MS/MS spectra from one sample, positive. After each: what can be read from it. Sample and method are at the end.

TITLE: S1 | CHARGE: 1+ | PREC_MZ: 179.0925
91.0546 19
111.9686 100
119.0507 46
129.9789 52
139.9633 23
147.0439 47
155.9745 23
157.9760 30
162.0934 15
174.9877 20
Best ion formula, uncertain: C8H11N4O+. This scan alone may not settle the call. Some main peaks are unassigned, so the spectrum may be mixed. It comes off at 31 s.

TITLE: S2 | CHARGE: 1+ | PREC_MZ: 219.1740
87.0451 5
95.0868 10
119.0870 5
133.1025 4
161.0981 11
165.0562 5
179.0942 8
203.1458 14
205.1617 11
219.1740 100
Best ion formula, uncertain: C15H23O+. It comes off at 11 s.

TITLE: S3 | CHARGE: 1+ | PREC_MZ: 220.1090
82.0656 19 "C5H8N+"
86.0969 10
90.0555 12 "C3H8NO2+"
94.0656 19 "C6H8N+"
95.0608 67 "C5H7N2+"
132.1019 15
173.1308 10
176.1181 100 "C10H14N3+ (CO2 lost)"
177.1218 14
185.0807 10
Likely formula C11H13N3O2 ([M+H]+, ion C11H14N3O2+). (p = 0.76). It comes off at 39 s.

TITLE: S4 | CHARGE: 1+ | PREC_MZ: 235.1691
88.0224 5
91.0556 4
121.0659 3
179.1061 24 "C11H15O2+ (C4H8 lost)"
235.1688 100 "C15H23O2+ (precursor)"
Likely formula C15H22O2 ([M+H]+, ion C15H23O2+). (p = 0.88). It comes off at 13 s.

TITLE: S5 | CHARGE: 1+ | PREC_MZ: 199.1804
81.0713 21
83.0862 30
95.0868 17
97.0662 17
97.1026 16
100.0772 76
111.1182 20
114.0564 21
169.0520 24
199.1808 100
Best ion formula, uncertain: C11H23N2O+. This ion alone may not settle the call. It comes off at 27 s.

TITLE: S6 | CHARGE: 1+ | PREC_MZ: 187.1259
81.0710 9
83.0868 28
88.0220 100 "C3H6NS+ (C6H13N lost)"
95.0870 5
113.0457 5
142.0695 6 "C7H12NS+ (C2H7N lost)"
187.1263 61 "C9H19N2S+ (precursor)"
[M+H]+ of C9H18N2S; best candidate, uncertain: 3-cyclohexyl-1,1-dimethylthiourea, CN(C)C(=S)NC1CCCCC1. (p = 0.65). It comes off at 29 s.
Chance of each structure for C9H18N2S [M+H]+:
3-cyclohexyl-1,1-dimethylthiourea, CN(C)C(=S)NC1CCCCC1, p=65%
not listed, p=35%

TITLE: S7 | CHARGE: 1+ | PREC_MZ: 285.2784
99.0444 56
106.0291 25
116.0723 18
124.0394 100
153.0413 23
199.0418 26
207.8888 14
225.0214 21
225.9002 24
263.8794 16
Best ion formula, uncertain: C18H37O2+. Some main peaks are unassigned, so the spectrum may be mixed. It comes off at 31 s.

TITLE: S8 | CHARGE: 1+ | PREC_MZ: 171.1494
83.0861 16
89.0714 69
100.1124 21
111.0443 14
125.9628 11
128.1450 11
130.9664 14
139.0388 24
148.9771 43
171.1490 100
Likely formula C9H18N2O ([M+H]+, ion C9H19N2O+). It comes off at 9 s.

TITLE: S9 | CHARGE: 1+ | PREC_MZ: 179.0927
95.0608 20 "C5H7N2+ (C3H4N2O lost)"
100.0407 10
111.9685 14
119.0507 14
137.0821 100 "C6H9N4+ (C2H2O lost)"
147.0440 22
155.9768 12
161.0597 9
174.9873 11
179.0950 15 "C8H11N4O+ (precursor)"
Best ion formula, uncertain: C8H11N4O+. (p = 0.80). It comes off at 8 s.

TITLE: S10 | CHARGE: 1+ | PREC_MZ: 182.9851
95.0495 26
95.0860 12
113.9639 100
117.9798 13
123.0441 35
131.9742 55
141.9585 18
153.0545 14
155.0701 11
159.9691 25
Likely iron adduct ion: FeC5H7N2O2+. (p = 0.78). It comes off at 7 s.

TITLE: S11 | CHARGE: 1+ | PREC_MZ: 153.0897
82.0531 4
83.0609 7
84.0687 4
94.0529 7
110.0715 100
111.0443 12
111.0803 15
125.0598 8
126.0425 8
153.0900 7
Likely formula C9H12O2 ([M+H]+, ion C9H13O2+). It comes off at 16 s.

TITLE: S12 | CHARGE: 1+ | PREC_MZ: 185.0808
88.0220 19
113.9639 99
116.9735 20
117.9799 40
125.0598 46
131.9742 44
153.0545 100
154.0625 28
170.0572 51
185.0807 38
Likely formula C9H12O4 ([M+H]+, ion C9H13O4+). Some main peaks are unassigned, so the spectrum may be mixed. It comes off at 4 s.

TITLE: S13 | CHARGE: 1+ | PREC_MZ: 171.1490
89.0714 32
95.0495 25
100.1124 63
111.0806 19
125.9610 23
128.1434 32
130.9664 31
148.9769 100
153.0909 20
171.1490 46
Best ion formula, uncertain: C9H19N2O+. This scan alone may not settle the call. Some main peaks are unassigned, so the spectrum may be mixed. It comes off at 37 s.

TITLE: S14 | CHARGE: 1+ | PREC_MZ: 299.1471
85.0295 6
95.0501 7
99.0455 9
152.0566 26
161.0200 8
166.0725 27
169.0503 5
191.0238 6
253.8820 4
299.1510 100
Fragments with one fitting formula: 166.0725 C6H8N5O+. No confident formula. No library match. It comes off at 32 s.

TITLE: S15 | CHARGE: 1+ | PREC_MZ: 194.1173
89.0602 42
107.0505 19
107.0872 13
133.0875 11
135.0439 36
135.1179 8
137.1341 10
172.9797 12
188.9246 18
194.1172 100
Composition C11H16NO2+; not identified further. This scan alone may not settle the call. It comes off at 5 s.

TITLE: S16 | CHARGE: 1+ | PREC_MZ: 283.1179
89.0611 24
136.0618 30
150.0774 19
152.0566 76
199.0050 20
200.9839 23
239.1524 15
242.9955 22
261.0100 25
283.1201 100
Fragments with one fitting formula: 150.0774 C6H8N5+, 136.0618 C5H6N5+. No confident formula. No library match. It comes off at 33 s.

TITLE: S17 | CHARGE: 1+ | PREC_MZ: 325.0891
85.0291 4 "C4H5O2+"
104.1074 4
150.0681 2
176.0842 3
184.0731 5 "C9H12O4+•"
192.0765 47
193.0805 10
194.0586 2
194.0923 5
325.0889 100 "C13H18NaO8+ (precursor)"
Best ion formula, uncertain: C13H18NaO8+. (p = 0.85). It comes off at 33 s.

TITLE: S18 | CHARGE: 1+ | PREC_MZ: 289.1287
86.0970 16 "C5H12N+"
123.0442 26 "C7H7O2+"
135.0441 28 "C8H7O2+"
139.0388 50 "C7H7O3+"
151.0396 12 "C8H7O3+"
171.1036 11 "C12H13N+•"
176.1204 10 "C12H16O+•"
212.0704 15 "C13H10NO2+ (CH7N3O lost)"
230.0845 59
289.1289 100 "C14H17N4O3+ (precursor)"
Likely formula C14H16N4O3 ([M+H]+, ion C14H17N4O3+). (p = 0.75). It comes off at 40 s.

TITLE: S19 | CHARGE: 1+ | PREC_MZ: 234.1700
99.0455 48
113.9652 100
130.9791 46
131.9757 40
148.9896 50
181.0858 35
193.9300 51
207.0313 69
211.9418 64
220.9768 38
Best ion formula, uncertain: C11H24NO4+. This scan alone may not settle the call. Some main peaks are unassigned, so the spectrum may be mixed. It comes off at 36 s.

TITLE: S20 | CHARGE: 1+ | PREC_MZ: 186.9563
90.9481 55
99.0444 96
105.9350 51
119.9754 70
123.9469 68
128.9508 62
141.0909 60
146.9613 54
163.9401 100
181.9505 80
Likely inorganic or metal-containing ion. This scan alone may not settle the call. (p = 0.78). It comes off at 37 s.

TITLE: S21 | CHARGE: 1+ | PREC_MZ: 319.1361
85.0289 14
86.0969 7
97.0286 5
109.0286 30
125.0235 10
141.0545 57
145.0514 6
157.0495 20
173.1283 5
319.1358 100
Fragments with one fitting formula: 141.0545 C7H9O3+, 125.0235 C6H5O3+, 109.0286 C6H5O2+, 97.0286 C5H5O2+, 86.0969 C5H12N+, 85.0289 C4H5O2+. No confident formula. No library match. It comes off at 34 s.

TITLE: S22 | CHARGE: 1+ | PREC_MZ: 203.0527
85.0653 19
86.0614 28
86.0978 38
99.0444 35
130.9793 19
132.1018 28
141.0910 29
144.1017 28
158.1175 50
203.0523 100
No confident formula. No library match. It comes off at 33 s.

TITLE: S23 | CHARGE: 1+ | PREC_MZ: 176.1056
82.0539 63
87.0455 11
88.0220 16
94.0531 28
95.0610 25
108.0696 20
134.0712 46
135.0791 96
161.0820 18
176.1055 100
Fragments with one fitting formula: 161.0820 C8H9N4+, 134.0712 C7H8N3+. No confident formula. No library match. It comes off at 10 s.

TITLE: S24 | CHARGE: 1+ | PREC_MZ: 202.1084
93.0460 2
114.0560 8
120.0568 5
161.0823 100 "C8H9N4+ (C2H3N lost)"
161.0974 19
162.0872 9
179.0952 45
202.1113 13
Composition C10H12N5+; not identified further. This scan alone may not settle the call. (p = 0.97). It comes off at 12 s.

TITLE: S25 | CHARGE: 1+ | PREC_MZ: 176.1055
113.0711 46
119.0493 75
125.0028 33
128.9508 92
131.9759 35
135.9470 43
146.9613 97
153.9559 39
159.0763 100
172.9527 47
No confident formula. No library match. It comes off at 31 s.

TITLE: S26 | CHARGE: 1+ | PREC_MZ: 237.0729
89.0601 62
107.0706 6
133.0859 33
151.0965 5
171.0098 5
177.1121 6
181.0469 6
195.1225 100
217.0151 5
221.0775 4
Best ion formula, uncertain: C10H14NaO5+. This ion alone may not settle the call. Some main peaks are unassigned, so the spectrum may be mixed. It comes off at 40 s.

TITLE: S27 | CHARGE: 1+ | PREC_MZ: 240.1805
89.0602 43 "C4H9O2+"
90.0635 2
107.0705 5 "C4H11O3+"
133.0859 28
134.0893 2
151.0962 5 "C6H15O4+ (C4H11NO lost)"
177.1123 5 "C8H17O4+ (C2H9NO lost)"
195.1225 100 "C8H19O5+ (C2H7N lost)"
196.1256 10
217.0162 2
Likely 3,6,9,12-Tetraoxatetradecan-1-ol, CCOCCOCCOCCOCCO (C10H22O5, [M+NH4]+). (p = 0.73). It comes off at 39 s.
Chance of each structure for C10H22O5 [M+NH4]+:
3,6,9,12-Tetraoxatetradecan-1-ol, CCOCCOCCOCCOCCO, p=73%
not listed, p=27%

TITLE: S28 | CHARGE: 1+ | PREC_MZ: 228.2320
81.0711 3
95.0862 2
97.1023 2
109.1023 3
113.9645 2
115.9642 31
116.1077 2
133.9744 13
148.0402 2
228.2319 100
Composition C14H30NO+; not identified further. This scan alone may not settle the call. It comes off at 3 s.

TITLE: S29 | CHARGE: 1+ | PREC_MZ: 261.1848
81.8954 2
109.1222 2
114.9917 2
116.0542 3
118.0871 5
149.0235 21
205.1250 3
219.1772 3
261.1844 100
Best ion formula, uncertain: C17H25O2+. This scan alone may not settle the call. It comes off at 8 s.

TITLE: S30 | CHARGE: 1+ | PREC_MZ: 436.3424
120.0818 4 "C8H10N+"
140.0698 21 "C7H10NO2+"
149.0233 100 "C8H5O3+"
150.0282 13
161.0202 4
166.0876 4
167.0360 16
266.2058 3
373.4158 3
418.2013 3
Best ion formula, uncertain: C26H46NO4+. (p = 0.72). It comes off at 35 s.

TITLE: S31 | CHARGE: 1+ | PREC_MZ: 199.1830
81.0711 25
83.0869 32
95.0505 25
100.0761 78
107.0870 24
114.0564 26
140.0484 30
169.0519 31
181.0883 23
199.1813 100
No confident formula. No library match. It comes off at 4 s.

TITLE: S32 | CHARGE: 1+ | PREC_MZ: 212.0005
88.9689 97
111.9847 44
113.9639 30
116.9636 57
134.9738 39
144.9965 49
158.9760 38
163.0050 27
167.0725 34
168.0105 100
Likely iron adduct ion: FeC7H10NO3+. (p = 0.93). It comes off at 34 s.

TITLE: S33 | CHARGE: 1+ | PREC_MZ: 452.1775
85.0289 45 "C4H5O2+"
97.0299 41
115.0392 49 "C5H7O3+"
123.0444 45 "C7H7O2+"
133.0496 52 "C5H9O4+"
139.0388 88 "C7H7O3+"
141.0545 83 "C7H9O3+"
165.0546 45 "C9H9O3+"
271.1187 100 "C13H19O6+"
272.1215 44
Best ion formula, uncertain: C18H30NO12+. (p = 0.87). It comes off at 35 s.

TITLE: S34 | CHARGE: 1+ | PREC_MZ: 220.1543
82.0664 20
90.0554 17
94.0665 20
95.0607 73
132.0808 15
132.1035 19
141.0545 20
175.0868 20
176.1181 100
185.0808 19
Best ion formula, uncertain: C10H22NO4+. This scan alone may not settle the call. Some main peaks are unassigned, so the spectrum may be mixed. It comes off at 35 s.

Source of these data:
Listed for the study as a whole: Homo sapiens, environmental samples
Instrument: Orbitrap (Q-Exactive)
Preparation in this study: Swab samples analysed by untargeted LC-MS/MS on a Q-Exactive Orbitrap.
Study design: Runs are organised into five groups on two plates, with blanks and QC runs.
Run details: material: swab
Accession: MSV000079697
